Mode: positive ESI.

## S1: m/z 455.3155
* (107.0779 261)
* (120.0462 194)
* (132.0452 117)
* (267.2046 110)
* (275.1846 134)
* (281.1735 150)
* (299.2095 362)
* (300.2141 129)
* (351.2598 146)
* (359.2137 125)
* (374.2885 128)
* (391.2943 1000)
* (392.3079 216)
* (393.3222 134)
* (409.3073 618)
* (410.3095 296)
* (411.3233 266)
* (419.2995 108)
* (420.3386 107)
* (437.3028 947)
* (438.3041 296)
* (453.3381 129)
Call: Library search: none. Candidate ion formulas, none certain: C24H43N2O6+ (82% of fragment height). Losses from the precursor: H2O to 437.3028, CO2 to 411.3233, CH2O2 to 409.3073, CH2O2 + H2O to 391.2943. Eluted at 19.2 min.

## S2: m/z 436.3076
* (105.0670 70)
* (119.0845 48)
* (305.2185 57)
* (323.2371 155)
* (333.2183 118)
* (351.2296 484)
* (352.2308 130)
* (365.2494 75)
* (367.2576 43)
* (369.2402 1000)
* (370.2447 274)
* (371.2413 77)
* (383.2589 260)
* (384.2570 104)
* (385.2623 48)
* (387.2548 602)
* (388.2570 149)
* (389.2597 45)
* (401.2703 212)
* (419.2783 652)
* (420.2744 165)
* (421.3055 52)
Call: Ion C25H42NO5+, likely [M+NH4]+ of C25H38O5; structure open. Likely class: Steroids and steroid derivatives. Eluted at 19.3 min.
Assigned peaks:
119.0845: C9H11+
323.2371: C23H31O+ loss of C2H11NO4
333.2183: C24H29O+ loss of CH13NO4
351.2296: C24H31O2+ loss of CH11NO3
365.2494: C25H33O2+ loss of H9NO3
369.2402: C24H33O3+ loss of CH9NO2
383.2589: C25H35O3+ loss of 2 H2O + NH3
387.2548: C24H35O4+ loss of CH7NO
401.2703: C25H37O4+ loss of H2O + NH3
419.2783: C25H39O5+ loss of NH3
420.2744: C24H38NO5+ loss of CH4
Candidates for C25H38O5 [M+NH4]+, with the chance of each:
COC(=O)CCC(C)C1CCC2C3C(=O)CC4CC(O)CCC4(C)C3CC(=O)C12C (in silico): 0.14
COC(=O)CCC(C)C1CCC2C3CCC4CC(O)CCC4(C)C34OC4C(=O)C12C: 0.03
something else: 0.83

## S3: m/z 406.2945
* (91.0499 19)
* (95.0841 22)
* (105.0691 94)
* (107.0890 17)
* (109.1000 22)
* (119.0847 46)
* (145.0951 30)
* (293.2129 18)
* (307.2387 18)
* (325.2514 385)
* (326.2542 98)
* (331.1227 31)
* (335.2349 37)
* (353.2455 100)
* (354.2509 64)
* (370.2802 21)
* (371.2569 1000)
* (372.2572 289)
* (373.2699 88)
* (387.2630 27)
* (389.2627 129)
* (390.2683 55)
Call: [M+NH4]+ of C24H36O4; best candidate, uncertain: 3,12-Diketocholanic acid, CC(CCC(=O)O)C1CCC2C3CCC4CC(=O)CCC4(C)C3CC(=O)C12C. Likely class: Steroids and steroid derivatives. Eluted at 19.1 min.
Assigned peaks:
105.0691: C8H9+
119.0847: C9H11+
325.2514: C23H33O+ loss of CH7NO3
353.2455: C24H33O2+ loss of 2 H2O + NH3
371.2569: C24H35O3+ loss of H2O + NH3
389.2627: C24H37O4+ loss of NH3
Candidates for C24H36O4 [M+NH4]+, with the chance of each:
3,12-Diketocholanic acid, CC(CCC(=O)O)C1CCC2C3CCC4CC(=O)CCC4(C)C3CC(=O)C12C: 0.60
3,7-Diketocholanic acid, CC(CCC(=O)O)C1CCC2C3C(=O)CC4CC(=O)CCC4(C)C3CCC12C: 0.08
3,6-Diketocholanic acid, CC(CCC(=O)O)C1CCC2C3CC(=O)C4CC(=O)CCC4(C)C3CCC12C: 0.03
7,12-Dioxo-5beta-cholan-24-oic acid, CC(CCC(=O)O)C1CCC2C3C(=O)CC4CCCCC4(C)C3CC(=O)C12C: 0.03
something else: 0.26

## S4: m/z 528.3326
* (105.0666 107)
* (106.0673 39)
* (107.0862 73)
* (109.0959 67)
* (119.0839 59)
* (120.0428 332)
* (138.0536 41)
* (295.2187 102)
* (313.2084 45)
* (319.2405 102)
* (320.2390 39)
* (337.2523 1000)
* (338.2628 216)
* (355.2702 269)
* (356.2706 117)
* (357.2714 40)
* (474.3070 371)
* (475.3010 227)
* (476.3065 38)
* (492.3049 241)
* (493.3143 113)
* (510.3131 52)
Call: Ion C31H46NO6+, likely [M+H]+ of C31H45NO6; structure open. Likely class: Steroids and steroid derivatives. This scan alone may not settle the call. Eluted at 19.9 min.
Assigned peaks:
107.0862: C8H11+
119.0839: C9H11+
120.0428: C7H6NO+
138.0536: C7H8NO2+
319.2405: C24H31+
337.2523: C24H33O+ loss of C7H13NO5
475.3010: C28H43O6+ loss of C3H3N
492.3049: C31H42NO4+ loss of 2 H2O
510.3131: C31H44NO5+ loss of H2O
Candidates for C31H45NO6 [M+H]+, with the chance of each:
CC(CCC(=O)Nc1ccccc1C(=O)O)C1CCC2C3C(O)CC4CC(O)CCC4(C)C3CC(O)C12C: 0.10
something else: 0.90

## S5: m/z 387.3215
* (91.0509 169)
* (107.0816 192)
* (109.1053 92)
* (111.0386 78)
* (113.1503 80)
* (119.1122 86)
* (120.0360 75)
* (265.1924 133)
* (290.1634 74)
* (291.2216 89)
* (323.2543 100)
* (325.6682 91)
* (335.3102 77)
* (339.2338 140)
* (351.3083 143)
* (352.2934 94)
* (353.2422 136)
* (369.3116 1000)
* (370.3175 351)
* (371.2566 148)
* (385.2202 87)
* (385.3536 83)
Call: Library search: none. Candidate ion formulas, none certain: C21H43N2O4+ (40% of fragment height). If right, neutral C21H42N2O4, [M+H]+. Assuming C21H43N2O4+: assigned ions: 369.3116 C21H41N2O3+, 323.2543 C20H35O3+, 107.0816 C3H11N2O2+, 91.0509 C2H7N2O2+. Eluted at 20.1 min.

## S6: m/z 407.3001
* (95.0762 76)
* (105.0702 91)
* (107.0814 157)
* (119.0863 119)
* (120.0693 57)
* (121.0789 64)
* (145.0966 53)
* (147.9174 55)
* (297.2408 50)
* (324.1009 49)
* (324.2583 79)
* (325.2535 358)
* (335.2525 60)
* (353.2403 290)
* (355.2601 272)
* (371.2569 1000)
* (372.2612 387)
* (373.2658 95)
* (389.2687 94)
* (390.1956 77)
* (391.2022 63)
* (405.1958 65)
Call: Ion C24H40NO4+, likely [M+NH4]+ of C24H36O4; structure open. Likely class: Steroids and steroid derivatives. What was isolated is the M+1 isotope of that ion. Eluted at 19.2 min.

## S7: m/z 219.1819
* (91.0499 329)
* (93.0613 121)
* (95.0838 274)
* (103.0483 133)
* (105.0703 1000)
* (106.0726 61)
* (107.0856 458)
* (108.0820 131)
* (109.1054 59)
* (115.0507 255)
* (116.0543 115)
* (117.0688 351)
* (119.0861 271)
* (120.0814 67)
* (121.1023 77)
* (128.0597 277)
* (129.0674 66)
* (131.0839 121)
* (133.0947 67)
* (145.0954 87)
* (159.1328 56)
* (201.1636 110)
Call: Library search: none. Candidate ion formulas, none certain: C9H23N4O2+ (69% of fragment height). By mass alone: 103.0483 C3H7N2O2+. Eluted at 19.7 min.

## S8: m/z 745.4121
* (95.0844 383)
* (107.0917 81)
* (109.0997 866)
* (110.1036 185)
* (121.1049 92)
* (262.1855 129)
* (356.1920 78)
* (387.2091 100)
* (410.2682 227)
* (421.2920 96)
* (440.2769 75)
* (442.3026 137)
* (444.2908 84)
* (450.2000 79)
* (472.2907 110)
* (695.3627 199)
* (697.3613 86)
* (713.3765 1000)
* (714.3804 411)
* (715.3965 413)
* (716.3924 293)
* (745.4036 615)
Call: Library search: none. Candidate ion formulas, none certain: C43H57N2O9+ (89% of fragment height). Losses from the precursor: CH2O to 715.3965, CH4O to 713.3765. Eluted at 19.0 min.

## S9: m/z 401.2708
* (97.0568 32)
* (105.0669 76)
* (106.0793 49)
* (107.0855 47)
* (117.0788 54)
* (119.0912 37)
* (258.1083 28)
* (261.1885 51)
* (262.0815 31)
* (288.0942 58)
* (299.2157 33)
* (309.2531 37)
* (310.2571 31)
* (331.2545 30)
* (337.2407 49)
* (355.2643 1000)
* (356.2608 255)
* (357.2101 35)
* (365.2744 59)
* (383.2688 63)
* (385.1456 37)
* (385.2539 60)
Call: Best ion formula, uncertain: C25H37O4+. Eluted at 19.5 min.
Assigned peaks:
107.0855: C8H11+
355.2643: C24H35O2+ loss of CH2O2

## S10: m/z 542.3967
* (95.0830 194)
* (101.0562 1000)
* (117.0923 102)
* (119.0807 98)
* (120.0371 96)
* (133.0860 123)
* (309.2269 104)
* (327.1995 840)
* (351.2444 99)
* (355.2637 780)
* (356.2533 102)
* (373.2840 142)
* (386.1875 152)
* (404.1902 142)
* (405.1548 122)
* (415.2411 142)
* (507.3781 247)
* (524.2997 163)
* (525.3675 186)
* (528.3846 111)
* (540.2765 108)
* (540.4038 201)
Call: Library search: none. Formula: undetermined. Losses from the precursor: NH3 to 525.3675. By mass alone: 117.0923 C6H13O2+. Eluted at 19.8 min.

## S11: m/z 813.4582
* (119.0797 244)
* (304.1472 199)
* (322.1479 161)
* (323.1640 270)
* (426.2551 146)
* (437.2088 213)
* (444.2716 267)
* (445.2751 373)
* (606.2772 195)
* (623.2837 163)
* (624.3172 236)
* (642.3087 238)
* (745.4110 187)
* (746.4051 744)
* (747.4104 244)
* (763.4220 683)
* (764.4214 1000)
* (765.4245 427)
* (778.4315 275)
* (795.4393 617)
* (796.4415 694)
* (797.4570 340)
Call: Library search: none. Formula: undetermined. Losses from the precursor: H2O to 795.4393. By mass alone: 119.0797 C4H11N2O2+. Eluted at 19.6 min.

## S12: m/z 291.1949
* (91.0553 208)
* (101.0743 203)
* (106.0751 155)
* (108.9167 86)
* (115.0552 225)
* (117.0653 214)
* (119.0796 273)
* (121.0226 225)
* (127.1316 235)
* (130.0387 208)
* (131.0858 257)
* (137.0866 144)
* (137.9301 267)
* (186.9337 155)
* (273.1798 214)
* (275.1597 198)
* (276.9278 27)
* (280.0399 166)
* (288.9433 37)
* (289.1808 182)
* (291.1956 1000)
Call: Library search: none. Formula: undetermined. Losses from the precursor: H2O to 273.1798. Eluted at 19.1 min.

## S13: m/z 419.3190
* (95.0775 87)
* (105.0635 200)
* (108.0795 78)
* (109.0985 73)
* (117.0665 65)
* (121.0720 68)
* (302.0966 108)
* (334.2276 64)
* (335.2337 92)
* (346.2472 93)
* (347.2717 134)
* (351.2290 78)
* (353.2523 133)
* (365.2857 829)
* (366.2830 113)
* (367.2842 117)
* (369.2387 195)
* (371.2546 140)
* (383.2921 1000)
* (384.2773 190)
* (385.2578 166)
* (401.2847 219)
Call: Best ion formula, uncertain: C26H43O4+. Eluted at 19.1 min.
Assigned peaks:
335.2337: C24H31O+ loss of C2H12O3
347.2717: C26H35+ loss of H8O4
365.2857: C26H37O+ loss of 3 H2O
367.2842: C22H39O4+ loss of C4H4
371.2546: C24H35O3+ loss of C2H8O
383.2921: C26H39O2+ loss of 2 H2O

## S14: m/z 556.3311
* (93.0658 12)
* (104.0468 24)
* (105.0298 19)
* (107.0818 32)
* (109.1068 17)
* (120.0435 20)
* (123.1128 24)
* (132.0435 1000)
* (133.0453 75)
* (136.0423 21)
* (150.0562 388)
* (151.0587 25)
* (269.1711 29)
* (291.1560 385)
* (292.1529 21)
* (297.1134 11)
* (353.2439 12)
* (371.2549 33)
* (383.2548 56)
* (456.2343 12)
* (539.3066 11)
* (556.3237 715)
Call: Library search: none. Candidate ion formulas, none certain: C27H51NNaO7S+ (92% of fragment height). Eluted at 19.5 min.

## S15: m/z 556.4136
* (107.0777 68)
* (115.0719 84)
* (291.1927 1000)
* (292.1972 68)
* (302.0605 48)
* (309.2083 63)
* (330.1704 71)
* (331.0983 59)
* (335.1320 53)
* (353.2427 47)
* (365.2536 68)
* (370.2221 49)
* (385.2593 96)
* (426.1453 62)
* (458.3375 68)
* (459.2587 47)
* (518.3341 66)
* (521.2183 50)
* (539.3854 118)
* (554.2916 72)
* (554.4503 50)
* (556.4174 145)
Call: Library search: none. Candidate ion formulas, none certain: C33H54N3O4+ (62% of fragment height). Losses from the precursor: NH3 to 539.3854. Eluted at 19.0 min.

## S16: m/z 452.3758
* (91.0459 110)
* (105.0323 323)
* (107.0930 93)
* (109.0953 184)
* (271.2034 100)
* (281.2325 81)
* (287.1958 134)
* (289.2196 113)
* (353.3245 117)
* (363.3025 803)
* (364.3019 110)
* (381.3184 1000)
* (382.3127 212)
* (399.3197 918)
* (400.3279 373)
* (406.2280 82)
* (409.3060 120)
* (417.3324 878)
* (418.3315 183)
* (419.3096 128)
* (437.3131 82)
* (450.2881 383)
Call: Best ion formula, uncertain: C27H50NO4+. Likely class: Steroids and steroid derivatives. Eluted at 19.4 min.
Assigned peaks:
105.0323: C7H5O+
363.3025: C27H39+ loss of H11NO4
364.3019: C26H38N+ loss of CH12O4
382.3127: C26H40NO+ loss of CH10O3
399.3197: C27H43O2+ loss of 2 H2O + NH3
417.3324: C27H45O3+ loss of H2O + NH3
418.3315: C26H44NO3+ loss of CH6O

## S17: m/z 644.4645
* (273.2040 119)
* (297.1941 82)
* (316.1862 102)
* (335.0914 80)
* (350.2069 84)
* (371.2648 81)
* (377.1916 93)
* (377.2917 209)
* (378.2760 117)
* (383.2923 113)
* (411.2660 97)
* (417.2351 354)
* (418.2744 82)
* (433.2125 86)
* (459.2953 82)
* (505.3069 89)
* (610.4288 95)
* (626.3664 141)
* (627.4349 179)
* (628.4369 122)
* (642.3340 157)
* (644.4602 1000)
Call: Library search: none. Candidate ion formulas, none certain: C37H62N3O6+ (80% of fragment height). Losses from the precursor: NH3 to 627.4349. Eluted at 19.1 min.

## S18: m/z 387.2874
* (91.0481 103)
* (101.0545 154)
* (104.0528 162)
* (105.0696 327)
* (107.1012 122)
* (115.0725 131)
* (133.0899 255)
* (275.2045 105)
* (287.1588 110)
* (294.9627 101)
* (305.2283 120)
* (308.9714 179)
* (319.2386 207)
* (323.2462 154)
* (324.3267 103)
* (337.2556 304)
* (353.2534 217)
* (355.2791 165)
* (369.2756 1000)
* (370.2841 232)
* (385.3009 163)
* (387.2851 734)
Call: Best ion formula, uncertain: C25H39O3+. This scan alone may not settle the call. Eluted at 20.2 min.

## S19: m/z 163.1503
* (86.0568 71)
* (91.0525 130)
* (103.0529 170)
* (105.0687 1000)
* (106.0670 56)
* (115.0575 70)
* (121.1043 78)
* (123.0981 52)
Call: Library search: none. Candidate ion formulas, none certain: C12H19+ (45% of fragment height). Eluted at 19.6 min.

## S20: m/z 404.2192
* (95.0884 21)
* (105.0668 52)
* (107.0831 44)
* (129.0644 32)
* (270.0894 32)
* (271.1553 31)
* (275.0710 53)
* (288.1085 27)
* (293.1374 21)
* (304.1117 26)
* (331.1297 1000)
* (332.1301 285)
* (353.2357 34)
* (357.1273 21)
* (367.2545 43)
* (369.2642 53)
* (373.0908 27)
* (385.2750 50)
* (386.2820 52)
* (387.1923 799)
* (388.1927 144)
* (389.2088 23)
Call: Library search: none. Candidate ion formulas, none certain: C21H30N3O5+ (51% of fragment height); C18H34N3O5S+ (58% of fragment height). Assuming C21H30N3O5+: main product ions: 387.1923 C21H27N2O5+, 331.1297 C17H19N2O5+, 105.0668 C3H9N2O2+. Eluted at 19.0 min.

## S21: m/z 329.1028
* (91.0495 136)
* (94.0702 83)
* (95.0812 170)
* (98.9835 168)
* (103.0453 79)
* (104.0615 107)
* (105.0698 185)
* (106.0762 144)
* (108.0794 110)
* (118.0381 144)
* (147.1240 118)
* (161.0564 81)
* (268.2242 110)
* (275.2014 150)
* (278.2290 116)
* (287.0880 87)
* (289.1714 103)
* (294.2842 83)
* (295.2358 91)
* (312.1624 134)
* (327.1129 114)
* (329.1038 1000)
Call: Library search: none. Formula: undetermined. Losses from the precursor: C2H2O to 287.0880. By mass alone: 147.1240 C5H15N4O+, 105.0698 C8H9+. Eluted at 19.3 min.

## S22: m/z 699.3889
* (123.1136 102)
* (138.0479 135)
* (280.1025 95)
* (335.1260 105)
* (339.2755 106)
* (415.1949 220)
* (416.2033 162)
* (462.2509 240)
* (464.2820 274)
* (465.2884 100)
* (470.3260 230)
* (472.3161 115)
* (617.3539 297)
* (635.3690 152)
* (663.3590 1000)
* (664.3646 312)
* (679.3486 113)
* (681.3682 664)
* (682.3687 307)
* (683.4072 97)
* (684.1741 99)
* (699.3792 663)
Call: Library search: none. Formula: undetermined. Losses from the precursor: H2O to 681.3682, 2 H2O to 663.3590, CH2O2 + H2O to 635.3690. Eluted at 19.7 min.

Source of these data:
Organism or sample type: Streptomyces
MS platform: micrOTOF-Q II
Study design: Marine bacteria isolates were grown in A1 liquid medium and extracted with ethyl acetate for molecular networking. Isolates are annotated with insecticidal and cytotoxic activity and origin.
Preparation in this study: Cultures in A1 liquid medium extracted with ethyl acetate; reverse phase C18 LC-MS on micrOTOF-Q II, electrospray positive mode.
Run details: material: bacterial culture extract; extract: ethyl acetate; method: C18 reverse phase, ESI positive, micrOTOF-Q II; medium: A1 liquid medium; insecticidal activity class: A
Study: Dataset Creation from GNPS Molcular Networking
